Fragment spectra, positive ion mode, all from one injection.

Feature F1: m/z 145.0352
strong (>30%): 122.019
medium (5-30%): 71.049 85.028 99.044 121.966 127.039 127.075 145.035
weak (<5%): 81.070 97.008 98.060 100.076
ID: Low-mass fragments fit 99.044 C5H7O2+, 85.028 C4H5O2+, 71.049 C4H7O+. Eluted at 0.6 min.

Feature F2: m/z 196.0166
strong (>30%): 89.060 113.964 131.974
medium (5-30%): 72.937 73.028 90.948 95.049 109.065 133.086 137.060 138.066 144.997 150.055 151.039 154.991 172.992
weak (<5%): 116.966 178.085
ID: Reads as metal adduct ion. Confidence 0.68. Eluted at 0.6 min.

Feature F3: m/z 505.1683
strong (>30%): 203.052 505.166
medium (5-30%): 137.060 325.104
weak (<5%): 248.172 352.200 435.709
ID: [M+Na]+ of C23H30O11; a weak lead is Hovetrichoside A, COc1cc(C(CO)C(OC2OC(CO)C(O)C(O)C2O)c2ccc(O)c(OC)c2)ccc1O or something close to it. Likely class: Stilbenes. Confidence 0.60. Eluted at 0.7 min.
Candidates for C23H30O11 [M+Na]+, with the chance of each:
  Hovetrichoside A, COc1cc(C(CO)C(OC2OC(CO)C(O)C(O)C2O)c2ccc(O)c(OC)c2)ccc1O (60%)
  something else (40%)
Annotated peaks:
  137.060 = C8H9O2+
  203.052 = C6H12NaO6+
  325.104 = C17H18NaO5+ (C6H12O6 lost)
  505.166 = C23H30NaO11+ precursor

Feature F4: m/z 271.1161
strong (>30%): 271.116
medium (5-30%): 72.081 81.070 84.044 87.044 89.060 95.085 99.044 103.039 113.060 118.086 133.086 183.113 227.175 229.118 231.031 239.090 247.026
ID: Mass differences fit CH4O to 239.090, C6H8O6 to 95.085. Low-mass fragments fit 133.086 C6H13O3+, 118.086 C5H12NO2+, 113.060 C6H9O2+, 103.039 C4H7O3+, 99.044 C5H7O2+, 95.085 C7H11+, 89.060 C4H9O2+, 87.044 C4H7O2+, 84.044 C4H6NO+, 81.070 C6H9+, 72.081 C4H10N+. Eluted at 0.7 min.

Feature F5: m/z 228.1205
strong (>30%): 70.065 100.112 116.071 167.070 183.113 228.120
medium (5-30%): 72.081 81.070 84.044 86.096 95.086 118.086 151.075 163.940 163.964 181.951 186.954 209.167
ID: Composition C9H19NNaO4+; not identified further. Another ion of the same compound would help confirm this. Confidence 0.94. Eluted at 0.6 min.
Annotated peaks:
  70.065 = C4H8N+ (C5H11NaO4 lost)
  72.081 = C4H10N+ (C5H9NaO4 lost)
  81.070 = C6H9+ (C3H10NNaO4 lost)
  84.044 = C4H6NO+ (C5H13NaO3 lost)
  86.096 = C5H12N+ (C4H7NaO4 lost)
  95.086 = C7H11+ (C2H8NNaO4 lost)
  100.112 = C6H14N+ (C3H5NaO4 lost)
  116.071 = C5H10NO2+ (C4H9NaO2 lost)
  118.086 = C5H12NO2+ (C4H7NaO2 lost)
  151.075 = C9H11O2+ (H8NNaO2 lost)
  228.120 = C9H19NNaO4+ precursor

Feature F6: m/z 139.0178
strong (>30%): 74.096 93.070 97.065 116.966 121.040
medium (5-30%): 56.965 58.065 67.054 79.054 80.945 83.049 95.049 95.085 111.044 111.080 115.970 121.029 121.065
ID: Not annotated. Eluted at 0.7 min.

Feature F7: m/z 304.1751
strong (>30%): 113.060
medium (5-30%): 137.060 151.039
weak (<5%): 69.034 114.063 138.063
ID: Likely C=C(C)C(=O)OCCOCCOCCOC(=O)C(=C)C (C14H22O6, [M+NH4]+). Likely class: Carboxylic acids and derivatives. Confidence 0.76. Eluted at 0.8 min.
Candidates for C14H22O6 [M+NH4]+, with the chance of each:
  C=C(C)C(=O)OCCOCCOCCOC(=O)C(=C)C (76%)
  something else (24%)
Annotated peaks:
  113.060 = C6H9O2+ (piece *CCOC(=O)C(=C)C)
  137.060 = C8H9O2+ (C6H17NO4 lost)
  151.039 = C8H7O3+ (C6H19NO3 lost)

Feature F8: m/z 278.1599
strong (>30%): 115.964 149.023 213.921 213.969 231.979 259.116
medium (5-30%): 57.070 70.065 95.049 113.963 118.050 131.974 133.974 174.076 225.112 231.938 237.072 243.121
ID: Tentative composition C12H24NO6+. Eluted at 0.7 min.

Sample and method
Source given for the study: built environment
Mass spectrometer: Q Exactive
Preparation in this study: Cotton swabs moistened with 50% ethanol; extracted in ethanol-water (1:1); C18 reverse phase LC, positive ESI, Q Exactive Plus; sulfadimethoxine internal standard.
Run details: material: metal surface swab; method: C18 positive ESI Q Exactive Plus; surface location: garbage_can; extract: 50% ethanol; setting: office building
Project: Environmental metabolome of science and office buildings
Tags: built environment
Repository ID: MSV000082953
